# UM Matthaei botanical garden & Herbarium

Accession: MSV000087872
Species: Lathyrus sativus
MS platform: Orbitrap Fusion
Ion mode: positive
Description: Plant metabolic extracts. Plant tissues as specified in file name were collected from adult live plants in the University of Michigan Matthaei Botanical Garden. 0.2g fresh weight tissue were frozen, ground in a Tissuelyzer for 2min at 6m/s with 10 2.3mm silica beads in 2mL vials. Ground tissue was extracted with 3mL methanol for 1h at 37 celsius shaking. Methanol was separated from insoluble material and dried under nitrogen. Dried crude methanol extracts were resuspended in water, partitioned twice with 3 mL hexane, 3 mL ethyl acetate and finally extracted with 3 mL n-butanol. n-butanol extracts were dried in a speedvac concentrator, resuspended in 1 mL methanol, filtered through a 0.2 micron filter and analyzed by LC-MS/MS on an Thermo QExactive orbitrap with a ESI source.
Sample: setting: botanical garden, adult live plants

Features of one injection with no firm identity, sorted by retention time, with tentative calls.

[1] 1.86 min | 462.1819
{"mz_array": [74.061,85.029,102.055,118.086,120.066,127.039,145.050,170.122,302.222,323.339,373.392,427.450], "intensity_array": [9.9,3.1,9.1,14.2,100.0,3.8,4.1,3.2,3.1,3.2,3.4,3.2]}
Small ions: 120.066 C4H10NO3+, 118.086 C5H12NO2+, 102.055 C4H8NO2+, 74.061 C3H8NO+. Candidate ion formulas, none certain: C16H32NO14+ 0.63.

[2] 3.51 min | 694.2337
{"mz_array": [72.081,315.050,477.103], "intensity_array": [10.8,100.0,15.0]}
Ion formula probably C32H40NO16+. Estimated probability 0.74.
Fragment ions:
  72.081 = C4H10N+
  315.050 = C16H11O7+
  477.103 = C22H21O12+

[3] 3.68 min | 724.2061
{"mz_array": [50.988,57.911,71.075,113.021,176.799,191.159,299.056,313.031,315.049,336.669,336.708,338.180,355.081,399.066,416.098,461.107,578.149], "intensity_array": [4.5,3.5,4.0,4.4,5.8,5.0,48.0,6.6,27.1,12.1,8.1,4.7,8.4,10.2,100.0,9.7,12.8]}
Ion C32H38NO18+, likely [M+H]+ of C32H37NO18; structure open. Likely class: Flavonoids. Estimated probability 0.82.
Fragment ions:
  299.056 = C16H11O6+
  315.049 = C16H11O7+
  355.081 = C19H15O7+
  399.066 = C12H17NO14+•
  416.098 = C20H18NO9+
  461.107 = C22H21O11+

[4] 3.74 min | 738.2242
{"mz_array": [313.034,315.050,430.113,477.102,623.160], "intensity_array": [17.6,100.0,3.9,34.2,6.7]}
Ion formula probably C33H40NO18+. A better scan would help confirm this. Estimated probability 0.80.
Fragment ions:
  313.034 = C16H9O7+
  315.050 = C16H11O7+
  477.102 = C22H21O12+
  623.160 = C28H31O16+ loss of C5H9NO2

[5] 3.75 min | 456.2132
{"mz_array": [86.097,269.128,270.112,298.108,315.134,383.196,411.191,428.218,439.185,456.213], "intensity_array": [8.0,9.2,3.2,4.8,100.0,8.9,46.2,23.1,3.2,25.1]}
[M+H]+ of C24H29N3O6; a weak lead is Renieramide, CC(C)CC1NC(=O)C(N)Cc2ccc(O)c(c2)Oc2ccc(cc2)CC(C(=O)O)NC1=O or something close to it. Likely class: Carboxylic acids and derivatives. Estimated probability 0.53.
Fragment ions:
  86.097 = C5H12N+
  269.128 = C16H17N2O2+ loss of C8H13NO4
  298.108 = C17H16NO4+ loss of C7H14N2O2
  315.134 = C17H19N2O4+ loss of C7H11NO2
  383.196 = C22H27N2O4+ loss of C2H3NO2
  411.191 = C23H27N2O5+ loss of CH3NO
  428.218 = C23H30N3O5+ loss of CO
  456.213 = precursor
Chance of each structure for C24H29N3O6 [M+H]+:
  Renieramide, CC(C)CC1NC(=O)C(N)Cc2ccc(O)c(c2)Oc2ccc(cc2)CC(C(=O)O)NC1=O: 53%
  something else: 47%

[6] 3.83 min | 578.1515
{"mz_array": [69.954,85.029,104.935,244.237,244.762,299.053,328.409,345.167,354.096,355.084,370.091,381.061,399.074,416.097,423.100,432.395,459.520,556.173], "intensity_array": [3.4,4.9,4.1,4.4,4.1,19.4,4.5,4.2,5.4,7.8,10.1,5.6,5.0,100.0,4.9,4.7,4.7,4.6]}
Ion formula probably C26H28NO14+. Estimated probability 0.66.
Fragment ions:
  85.029 = C4H5O2+
  355.084 = C19H15O7+
  370.091 = C19H16NO7+
  381.061 = C20H13O8+ loss of C6H15NO6
  399.074 = C20H15O9+ loss of C6H13NO5

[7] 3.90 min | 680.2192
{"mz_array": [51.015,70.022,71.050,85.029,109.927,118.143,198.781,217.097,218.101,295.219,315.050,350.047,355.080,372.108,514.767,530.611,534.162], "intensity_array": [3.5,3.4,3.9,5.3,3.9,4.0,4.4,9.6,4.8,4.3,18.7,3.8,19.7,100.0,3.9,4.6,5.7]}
Ion C31H38NO16+, likely [M+H]+ of C31H37NO16; structure open. Likely class: Flavonoids. Estimated probability 0.85.
Fragment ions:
  85.029 = C4H5O2+
  315.050 = C16H11O7+
  355.080 = C19H15O7+
  372.108 = C19H18NO7+
  534.162 = C25H28NO12+ loss of C6H10O4
Chance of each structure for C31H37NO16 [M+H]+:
  CC1OC(OC2C(Oc3c(-c4ccc(O)c(O)c4)oc4c(C5CCCN5)c(O)cc(O)c4c3=O)OC(CO)C(O)C2O)C(O)C(O)C1O (in silico): 15%
  CC1OC(OCC2OC(Oc3c(-c4ccc(O)c(O)c4)oc4c(C5CCCN5)c(O)cc(O)c4c3=O)C(O)C(O)C2O)C(O)C(O)C1O (in silico): 7%
  something else: 78%

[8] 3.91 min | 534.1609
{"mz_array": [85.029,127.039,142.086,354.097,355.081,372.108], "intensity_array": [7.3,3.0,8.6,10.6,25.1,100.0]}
Ion C25H28NO12+, likely [M+H]+ of C25H27NO12; structure open. Estimated probability 0.82.
Fragment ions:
  85.029 = C4H5O2+
  142.086 = C7H12NO2+
  354.097 = C19H16NO6+ loss of C6H12O6
  355.081 = C19H15O7+ loss of C6H13NO5
  372.108 = C19H18NO7+ loss of C6H10O5

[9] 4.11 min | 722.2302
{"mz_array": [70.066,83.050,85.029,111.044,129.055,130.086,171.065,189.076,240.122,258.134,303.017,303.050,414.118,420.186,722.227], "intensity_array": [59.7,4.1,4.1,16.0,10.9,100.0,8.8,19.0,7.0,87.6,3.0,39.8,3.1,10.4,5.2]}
Candidate ion formulas, none certain: C33H40NO17+ 0.62; C26H44NO22+ 0.14. If C33H40NO17+: fragments: 420.186 C18H30NO10+, 303.050 C15H11O7+, 258.134 C12H20NO5+, 240.122 C12H18NO4+, 189.076 C8H13O5+, 171.065 C8H11O4+, 129.055 C6H9O3+, 111.044 C6H7O2+, 85.029 C4H5O2+, 83.050 C5H7O+.

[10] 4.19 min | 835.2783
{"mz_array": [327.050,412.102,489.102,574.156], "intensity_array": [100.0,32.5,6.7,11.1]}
Ion formula probably C34H52NaO22+. Another ion of the same compound would help confirm this. Estimated probability 0.55.
Fragment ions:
  412.102 = C18H20O11+•

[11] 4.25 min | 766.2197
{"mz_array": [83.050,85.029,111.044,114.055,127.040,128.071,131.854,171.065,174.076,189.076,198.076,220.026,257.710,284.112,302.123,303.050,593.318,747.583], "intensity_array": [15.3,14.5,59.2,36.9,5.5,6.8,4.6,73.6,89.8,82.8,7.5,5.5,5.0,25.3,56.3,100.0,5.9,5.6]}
Small ions: 127.040 C6H7O3+, 114.055 C5H8NO2+, 85.029 C4H5O2+, 83.050 C5H7O+.

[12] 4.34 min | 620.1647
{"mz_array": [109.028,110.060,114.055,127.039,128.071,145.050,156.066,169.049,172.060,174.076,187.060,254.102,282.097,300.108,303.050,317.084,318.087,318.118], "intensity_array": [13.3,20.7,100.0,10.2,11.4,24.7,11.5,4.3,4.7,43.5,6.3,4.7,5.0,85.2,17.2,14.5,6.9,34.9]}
Ion formula probably C28H30NO15+. Estimated probability 0.51.
Fragment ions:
  109.028 = C6H5O2+
  110.060 = C6H8NO+
  114.055 = C5H8NO2+
  127.039 = C6H7O3+
  128.071 = C6H10NO2+
  145.050 = C6H9O4+
  156.066 = C7H10NO3+
  169.049 = C8H9O4+
  172.060 = C7H10NO4+
  174.076 = C7H12NO4+
  187.060 = C8H11O5+
  254.102 = C12H16NO5+
  282.097 = C13H16NO6+
  300.108 = C13H18NO7+
  303.050 = C15H11O7+
  318.118 = C13H20NO8+

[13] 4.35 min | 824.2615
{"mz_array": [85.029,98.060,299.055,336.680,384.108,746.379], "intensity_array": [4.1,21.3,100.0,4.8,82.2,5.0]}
Ion formula probably C37H46NO20+. A better scan would help confirm this. Estimated probability 0.75.
Fragment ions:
  85.029 = C4H5O2+
  98.060 = C5H8NO+
  299.055 = C16H11O6+
  384.108 = C20H18NO7+

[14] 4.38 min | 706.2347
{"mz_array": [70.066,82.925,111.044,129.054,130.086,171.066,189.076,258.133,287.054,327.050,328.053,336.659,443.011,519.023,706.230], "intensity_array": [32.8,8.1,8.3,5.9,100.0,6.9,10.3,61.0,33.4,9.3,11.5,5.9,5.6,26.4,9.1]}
Ion formula probably C33H40NO16+. Another ion of the same compound would help confirm this. Estimated probability 0.62.
Fragment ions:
  70.066 = C4H8N+
  111.044 = C6H7O2+
  130.086 = C6H12NO2+
  171.066 = C8H11O4+
  189.076 = C8H13O5+
  258.133 = C12H20NO5+
  287.054 = C15H11O6+
  327.050 = C17H11O7+
  328.053 = C9H14NO12+
  443.011 = C16H11O15+
  706.230 = precursor

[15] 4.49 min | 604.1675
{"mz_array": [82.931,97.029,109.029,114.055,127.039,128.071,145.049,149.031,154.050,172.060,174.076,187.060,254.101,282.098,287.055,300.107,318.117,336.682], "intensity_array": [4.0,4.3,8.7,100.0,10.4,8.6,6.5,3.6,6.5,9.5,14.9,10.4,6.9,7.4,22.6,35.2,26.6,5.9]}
Small ions: 114.055 C5H8NO2+. Candidate ion formulas, none certain: C28H30NO14+ 0.45.
